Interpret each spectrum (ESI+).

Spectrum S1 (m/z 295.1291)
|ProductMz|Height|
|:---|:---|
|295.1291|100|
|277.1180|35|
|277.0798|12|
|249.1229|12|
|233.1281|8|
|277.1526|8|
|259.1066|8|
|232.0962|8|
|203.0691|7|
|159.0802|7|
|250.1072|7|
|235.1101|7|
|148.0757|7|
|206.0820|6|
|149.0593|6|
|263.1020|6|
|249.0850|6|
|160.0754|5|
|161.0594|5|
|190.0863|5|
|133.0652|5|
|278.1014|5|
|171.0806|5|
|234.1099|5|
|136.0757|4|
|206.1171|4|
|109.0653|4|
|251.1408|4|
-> Ion C14H19N2O5+, likely [M+H]+ of C14H18N2O5; structure open. Observed at 79 s.

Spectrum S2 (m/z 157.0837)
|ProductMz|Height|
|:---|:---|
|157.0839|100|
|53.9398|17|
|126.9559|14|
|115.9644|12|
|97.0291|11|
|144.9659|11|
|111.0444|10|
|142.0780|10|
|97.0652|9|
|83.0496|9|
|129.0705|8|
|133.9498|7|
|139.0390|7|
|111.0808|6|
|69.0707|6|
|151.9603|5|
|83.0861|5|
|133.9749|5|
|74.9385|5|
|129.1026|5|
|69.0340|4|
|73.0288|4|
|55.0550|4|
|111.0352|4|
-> Small ions: 111.0444 C6H7O2+, 97.0291 C5H5O2+, 83.0496 C5H7O+. No confident formula. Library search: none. Observed at 79 s.

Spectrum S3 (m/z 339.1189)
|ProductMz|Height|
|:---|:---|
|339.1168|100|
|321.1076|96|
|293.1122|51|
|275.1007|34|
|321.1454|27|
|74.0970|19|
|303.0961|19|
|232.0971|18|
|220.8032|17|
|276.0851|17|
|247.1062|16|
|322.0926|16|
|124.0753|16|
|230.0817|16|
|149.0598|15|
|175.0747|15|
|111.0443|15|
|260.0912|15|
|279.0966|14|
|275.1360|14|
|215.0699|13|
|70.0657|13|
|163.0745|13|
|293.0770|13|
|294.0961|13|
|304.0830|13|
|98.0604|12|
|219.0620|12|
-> Losses from the precursor: NH3 to 322.0926, H2O + NH3 to 304.0830, C2H6O to 293.0770. Small ions: 111.0443 C6H7O2+, 98.0604 C5H8NO+, 74.0970 C4H12N+, 70.0657 C4H8N+. No confident formula. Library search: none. Observed at 81 s.

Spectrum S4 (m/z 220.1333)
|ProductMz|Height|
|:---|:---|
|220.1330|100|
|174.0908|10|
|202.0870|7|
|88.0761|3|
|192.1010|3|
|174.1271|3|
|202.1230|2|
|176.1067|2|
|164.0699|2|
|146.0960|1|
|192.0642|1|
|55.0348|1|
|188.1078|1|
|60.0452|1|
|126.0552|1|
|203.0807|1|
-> The ion is C13H18NO2+. A better scan would help confirm this. Observed at 89 s.

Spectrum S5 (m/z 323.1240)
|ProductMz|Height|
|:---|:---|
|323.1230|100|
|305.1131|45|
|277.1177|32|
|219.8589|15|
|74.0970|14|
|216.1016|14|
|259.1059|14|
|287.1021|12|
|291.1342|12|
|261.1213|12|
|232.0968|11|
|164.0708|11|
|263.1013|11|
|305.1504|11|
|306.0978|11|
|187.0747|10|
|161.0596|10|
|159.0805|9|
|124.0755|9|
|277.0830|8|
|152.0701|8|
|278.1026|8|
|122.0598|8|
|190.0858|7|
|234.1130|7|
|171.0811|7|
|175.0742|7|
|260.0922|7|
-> Losses from the precursor: NH3 to 306.0978, CH3NO to 278.1026, C2H6O to 277.0830. Small ions: 159.0805 C11H11O+, 74.0970 C4H12N+. No confident formula. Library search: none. Observed at 91 s.

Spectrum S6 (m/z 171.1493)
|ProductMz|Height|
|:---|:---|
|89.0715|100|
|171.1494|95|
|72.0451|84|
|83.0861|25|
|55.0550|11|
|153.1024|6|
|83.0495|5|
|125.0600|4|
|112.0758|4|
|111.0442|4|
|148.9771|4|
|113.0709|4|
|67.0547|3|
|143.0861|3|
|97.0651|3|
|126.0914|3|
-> Ion C9H19N2O+, likely [M+H]+ of C9H18N2O; structure open. Confidence 0.88. Observed at 94 s.
Chance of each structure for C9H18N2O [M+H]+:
3-Cyclohexyl-1,1-dimethylurea, CN(C)C(=O)NC1CCCCC1 14%
other 86%
Annotated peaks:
171.1494 C9H19N2O+ (precursor)
112.0758 C6H10NO+ (loss of C3H9N)
89.0715 C3H9N2O+ (loss of C6H10)
83.0861 C6H11+ (loss of C3H8N2O)
83.0495 C5H7O+ (loss of C4H12N2)
72.0451 C3H6NO+ (loss of C6H13N)
55.0550 C4H7+

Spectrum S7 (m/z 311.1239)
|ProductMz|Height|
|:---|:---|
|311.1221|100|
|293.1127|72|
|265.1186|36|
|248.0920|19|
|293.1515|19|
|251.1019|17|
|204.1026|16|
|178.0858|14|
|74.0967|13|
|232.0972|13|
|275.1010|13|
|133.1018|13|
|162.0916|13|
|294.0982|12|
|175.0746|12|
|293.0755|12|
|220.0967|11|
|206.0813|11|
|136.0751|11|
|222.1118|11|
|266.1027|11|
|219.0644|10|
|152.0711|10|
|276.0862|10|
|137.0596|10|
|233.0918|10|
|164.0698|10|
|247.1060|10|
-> Losses from the precursor: NH3 to 294.0982, CH3NO to 266.1027, CH2O2 to 265.1186. Small ions: 152.0711 C8H10NO2+, 133.1018 C10H13+, 74.0967 C4H12N+. No confident formula. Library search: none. Observed at 82 s.

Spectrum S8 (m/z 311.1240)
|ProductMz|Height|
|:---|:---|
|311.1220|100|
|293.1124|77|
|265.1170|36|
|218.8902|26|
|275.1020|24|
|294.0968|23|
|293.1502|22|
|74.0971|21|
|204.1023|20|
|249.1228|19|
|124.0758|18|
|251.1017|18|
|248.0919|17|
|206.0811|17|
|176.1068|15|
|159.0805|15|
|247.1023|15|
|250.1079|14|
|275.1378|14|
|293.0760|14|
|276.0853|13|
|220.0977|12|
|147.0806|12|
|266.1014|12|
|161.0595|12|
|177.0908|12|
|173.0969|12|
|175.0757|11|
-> Small ions: 147.0806 C10H11O+, 124.0758 C7H10NO+, 74.0971 C4H12N+. No confident formula. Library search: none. Observed at 93 s.

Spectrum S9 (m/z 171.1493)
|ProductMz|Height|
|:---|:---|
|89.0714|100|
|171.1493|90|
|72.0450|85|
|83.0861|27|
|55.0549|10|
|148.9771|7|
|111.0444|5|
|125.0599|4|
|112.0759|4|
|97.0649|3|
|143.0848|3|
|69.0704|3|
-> Ion C9H19N2O+, likely [M+H]+ of C9H18N2O; structure open. Confidence 0.89. Observed at 88 s.
Chance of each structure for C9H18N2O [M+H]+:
3-Cyclohexyl-1,1-dimethylurea, CN(C)C(=O)NC1CCCCC1 14%
other 86%
Annotated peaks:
171.1493 C9H19N2O+ (precursor)
89.0714 C3H9N2O+ (loss of C6H10)
83.0861 C6H11+ (loss of C3H8N2O)
72.0450 C3H6NO+ (loss of C6H13N)
55.0549 C4H7+

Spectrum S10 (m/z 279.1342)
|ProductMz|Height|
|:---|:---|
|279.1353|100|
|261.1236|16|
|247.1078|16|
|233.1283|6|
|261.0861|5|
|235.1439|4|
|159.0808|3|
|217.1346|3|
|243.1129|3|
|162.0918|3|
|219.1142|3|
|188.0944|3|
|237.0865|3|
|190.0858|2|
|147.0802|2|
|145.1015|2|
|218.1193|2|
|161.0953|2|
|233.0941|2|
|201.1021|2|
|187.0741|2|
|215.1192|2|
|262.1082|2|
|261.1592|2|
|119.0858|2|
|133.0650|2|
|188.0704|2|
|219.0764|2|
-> Best ion formula, uncertain: C14H19N2O4+. Confidence 0.76. Observed at 90 s.
Annotated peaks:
279.1353 C14H19N2O4+ (precursor)
262.1082 C14H16NO4+ (loss of NH3)
261.1236 C14H17N2O3+ (loss of H2O)
247.1078 C13H15N2O3+ (loss of CH4O)
243.1129 C14H15N2O2+ (loss of 2 H2O)
219.1142 C12H15N2O2+ (loss of C2H4O2)
219.0764 C11H11N2O3+ (loss of C3H8O)
218.1193 C13H16NO2+ (loss of CH3NO2)
217.1346 C13H17N2O+ (loss of CH2O3)
215.1192 C13H15N2O+ (loss of CH2O2 + H2O)
201.1021 C12H13N2O+ (loss of C2H6O3)
188.0944 C11H12N2O+•
188.0704 C11H10NO2+ (loss of C3H9NO2)
162.0918 C10H12NO+
159.0808 C11H11O+
147.0802 C10H11O+
145.1015 C11H13+
133.0650 C9H9O+
119.0858 C9H11+

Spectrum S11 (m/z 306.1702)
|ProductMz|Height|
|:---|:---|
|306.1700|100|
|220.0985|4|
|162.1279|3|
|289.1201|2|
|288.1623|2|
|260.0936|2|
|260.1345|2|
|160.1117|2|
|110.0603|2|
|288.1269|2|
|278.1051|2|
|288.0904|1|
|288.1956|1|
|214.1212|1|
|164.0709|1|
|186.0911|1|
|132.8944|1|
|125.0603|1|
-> Best ion formula, uncertain: C17H24NO4+. Confidence 0.88. Observed at 92 s.
Chance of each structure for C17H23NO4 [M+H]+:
Porritoxin, COc1c(C)c(OCC=C(C)C)cc2c1CN(CCO)C2=O 9%
COc1c2c(cc3c1C(CC(=O)C(C)C)N(C)CC3)OCO2 7%
other 84%
Annotated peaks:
306.1700 C17H24NO4+ (precursor)
220.0985 C12H14NO3+ (loss of C5H10O)
186.0911 C12H12NO+
164.0709 C9H10NO2+
162.1279 C11H16N+
160.1117 C11H14N+
125.0603 C7H9O2+
110.0603 C6H8NO+

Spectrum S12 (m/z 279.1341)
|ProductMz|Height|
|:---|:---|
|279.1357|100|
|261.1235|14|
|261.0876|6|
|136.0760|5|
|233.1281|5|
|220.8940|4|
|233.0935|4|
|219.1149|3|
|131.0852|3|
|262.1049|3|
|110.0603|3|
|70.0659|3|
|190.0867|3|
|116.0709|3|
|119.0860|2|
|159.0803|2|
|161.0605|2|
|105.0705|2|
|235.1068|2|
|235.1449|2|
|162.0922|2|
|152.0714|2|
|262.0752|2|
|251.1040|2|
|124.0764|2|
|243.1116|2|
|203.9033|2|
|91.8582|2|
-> Ion C14H19N2O4+, likely [M+H]+ of C14H18N2O4; structure open. Confidence 0.80. Observed at 80 s.
Annotated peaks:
279.1357 C14H19N2O4+ (precursor)
261.1235 C14H17N2O3+ (loss of H2O)
251.1040 C12H15N2O4+ (loss of C2H4)
235.1449 C13H19N2O2+ (loss of CO2)
233.0935 C12H13N2O3+ (loss of C2H6O)
190.0867 C11H12NO2+ (loss of C3H7NO2)
162.0922 C10H12NO+
161.0605 C10H9O2+
159.0803 C11H11O+
152.0714 C8H10NO2+
136.0760 C8H10NO+
131.0852 C10H11+
124.0764 C7H10NO+
119.0860 C9H11+
116.0709 C5H10NO2+
110.0603 C6H8NO+
105.0705 C8H9+
70.0659 C4H8N+

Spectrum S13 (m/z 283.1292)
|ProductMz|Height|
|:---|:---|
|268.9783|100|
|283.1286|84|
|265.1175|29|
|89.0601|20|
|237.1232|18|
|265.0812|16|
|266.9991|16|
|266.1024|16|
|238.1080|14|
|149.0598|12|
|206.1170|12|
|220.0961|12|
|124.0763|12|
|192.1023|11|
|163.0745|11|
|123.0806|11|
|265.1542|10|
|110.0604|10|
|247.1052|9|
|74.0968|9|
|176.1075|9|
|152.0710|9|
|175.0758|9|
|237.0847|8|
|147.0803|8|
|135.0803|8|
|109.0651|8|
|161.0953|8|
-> Best ion formula, uncertain: C13H19N2O5+. Observed at 92 s.

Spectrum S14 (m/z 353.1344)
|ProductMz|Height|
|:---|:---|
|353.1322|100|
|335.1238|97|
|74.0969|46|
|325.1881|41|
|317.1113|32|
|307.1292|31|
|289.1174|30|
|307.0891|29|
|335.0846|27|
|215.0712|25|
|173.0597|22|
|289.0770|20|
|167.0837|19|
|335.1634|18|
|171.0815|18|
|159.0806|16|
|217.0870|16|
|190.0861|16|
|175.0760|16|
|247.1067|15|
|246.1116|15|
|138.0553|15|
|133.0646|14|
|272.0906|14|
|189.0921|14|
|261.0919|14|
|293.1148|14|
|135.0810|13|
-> Losses from the precursor: H2O to 335.1238, CH2O2 to 307.1292, C2H4O2 to 293.1148. Small ions: 159.0806 C11H11O+, 138.0553 C7H8NO2+, 135.0810 C9H11O+, 74.0969 C4H12N+. No confident formula. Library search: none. Observed at 88 s.

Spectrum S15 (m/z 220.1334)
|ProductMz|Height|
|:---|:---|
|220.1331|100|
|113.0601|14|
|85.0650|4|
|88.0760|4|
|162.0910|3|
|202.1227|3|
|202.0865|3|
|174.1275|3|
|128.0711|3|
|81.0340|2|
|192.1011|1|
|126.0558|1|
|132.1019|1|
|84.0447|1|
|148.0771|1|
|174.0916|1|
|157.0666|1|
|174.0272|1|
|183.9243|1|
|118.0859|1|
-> Ion C13H18NO2+, likely [M+H]+ of C13H17NO2; structure open. Confidence 0.83. Observed at 77 s.
Chance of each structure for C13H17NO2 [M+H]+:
N-benzyl-5-oxohexanamide, CC(=O)CCCC(=O)NCc1ccccc1 8%
N-(4-methylphenyl)-5-oxohexanamide, CC(=O)CCCC(=O)Nc1ccc(C)cc1 8%
other 84%
Annotated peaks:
220.1331 C13H18NO2+ (precursor)
202.1227 C13H16NO+ (loss of H2O)
174.1275 C12H16N+ (loss of CH2O2)
174.0916 C11H12NO+ (loss of C2H6O)
162.0910 C10H12NO+ (loss of C3H6O)
148.0771 C9H10NO+ (loss of C4H8O)
132.1019 C6H14NO2+ (loss of C7H4)
128.0711 C6H10NO2+ (loss of C7H8)
126.0558 C6H8NO2+ (loss of C7H10)
118.0859 C5H12NO2+
113.0601 C6H9O2+
88.0760 C4H10NO+
85.0650 C5H9O+
84.0447 C4H6NO+
81.0340 C5H5O+

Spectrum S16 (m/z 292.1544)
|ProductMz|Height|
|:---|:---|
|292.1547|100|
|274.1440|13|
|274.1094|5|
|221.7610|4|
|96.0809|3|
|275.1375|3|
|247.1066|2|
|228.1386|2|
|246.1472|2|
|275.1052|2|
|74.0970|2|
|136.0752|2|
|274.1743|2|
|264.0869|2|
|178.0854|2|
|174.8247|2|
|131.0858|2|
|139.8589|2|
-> The ion is C16H22NO4+. Observed at 84 s.

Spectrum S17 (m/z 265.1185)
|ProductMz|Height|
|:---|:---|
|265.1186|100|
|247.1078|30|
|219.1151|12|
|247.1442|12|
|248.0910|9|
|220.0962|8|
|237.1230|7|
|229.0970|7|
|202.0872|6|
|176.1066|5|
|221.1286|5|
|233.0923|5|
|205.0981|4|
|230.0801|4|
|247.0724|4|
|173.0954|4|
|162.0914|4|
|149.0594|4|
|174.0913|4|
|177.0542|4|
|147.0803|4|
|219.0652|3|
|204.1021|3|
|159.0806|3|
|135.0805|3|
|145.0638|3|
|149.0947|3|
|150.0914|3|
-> The ion is C13H17N2O4+. A better scan would help confirm this. Confidence 0.96. Observed at 92 s.
Annotated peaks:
265.1186 C13H17N2O4+ (precursor)
247.1078 C13H15N2O3+ (loss of H2O)
233.0923 C12H13N2O3+ (loss of CH4O)
229.0970 C13H13N2O2+ (loss of 2 H2O)
221.1286 C12H17N2O2+ (loss of CO2)
219.0652 C12H11O4+ (loss of CH6N2)
205.0981 C11H13N2O2+ (loss of C2H4O2)
204.1021 C12H14NO2+ (loss of CH3NO2)
202.0872 C12H12NO2+ (loss of CH5NO2)
176.1066 C11H14NO+ (loss of C2H3NO3)
174.0913 C11H12NO+ (loss of C2H5NO3)
162.0914 C10H12NO+
159.0806 C11H11O+
150.0914 C9H12NO+
149.0594 C9H9O2+
147.0803 C10H11O+
135.0805 C9H11O+

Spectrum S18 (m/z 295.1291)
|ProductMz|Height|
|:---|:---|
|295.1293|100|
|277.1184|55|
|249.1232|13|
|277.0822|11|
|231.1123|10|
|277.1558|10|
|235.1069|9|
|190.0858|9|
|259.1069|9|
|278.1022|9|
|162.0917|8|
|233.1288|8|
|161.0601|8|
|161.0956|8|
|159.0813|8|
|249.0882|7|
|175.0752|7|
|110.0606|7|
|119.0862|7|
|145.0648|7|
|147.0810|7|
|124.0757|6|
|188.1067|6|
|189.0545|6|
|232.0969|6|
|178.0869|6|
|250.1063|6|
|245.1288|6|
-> Ion C14H19N2O5+, likely [M+H]+ of C14H18N2O5; structure open. Confidence 0.76. Observed at 91 s.
Annotated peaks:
295.1293 C14H19N2O5+ (precursor)
277.1184 C14H17N2O4+ (loss of H2O)
249.0882 C12H13N2O4+ (loss of C2H6O)
233.1288 C13H17N2O2+ (loss of CH2O3)
232.0969 C13H14NO3+ (loss of CH5NO2)
189.0545 C11H9O3+
188.1067 C12H14NO+
178.0869 C10H12NO2+
175.0752 C11H11O2+
162.0917 C10H12NO+
161.0601 C10H9O2+
159.0813 C11H11O+
147.0810 C10H11O+
145.0648 C10H9O+
124.0757 C7H10NO+
119.0862 C9H11+
110.0606 C6H8NO+

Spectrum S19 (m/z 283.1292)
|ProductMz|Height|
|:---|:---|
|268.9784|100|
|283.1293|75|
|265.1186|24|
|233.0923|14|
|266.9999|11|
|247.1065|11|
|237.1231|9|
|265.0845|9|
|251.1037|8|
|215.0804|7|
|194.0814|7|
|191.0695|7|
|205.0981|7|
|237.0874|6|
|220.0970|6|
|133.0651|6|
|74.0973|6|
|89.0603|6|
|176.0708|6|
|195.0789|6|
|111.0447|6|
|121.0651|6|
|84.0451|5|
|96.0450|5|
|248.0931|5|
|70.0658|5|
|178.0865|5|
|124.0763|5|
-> Best ion formula, uncertain: C13H19N2O5+. Observed at 77 s.

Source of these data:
Source given for the study: environmental samples
Mass spectrometer: Q Exactive HF
Preparation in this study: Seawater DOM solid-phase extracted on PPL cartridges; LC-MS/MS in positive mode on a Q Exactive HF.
Run details: extract: PPL solid-phase extraction; material: seawater dissolved organic matter; method: LC-MS/MS positive mode, Q Exactive HF; setting: incubation experiment E2
Dataset: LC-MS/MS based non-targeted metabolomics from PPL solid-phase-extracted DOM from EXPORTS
Tags: DOM, LC-MS/MS
Accession: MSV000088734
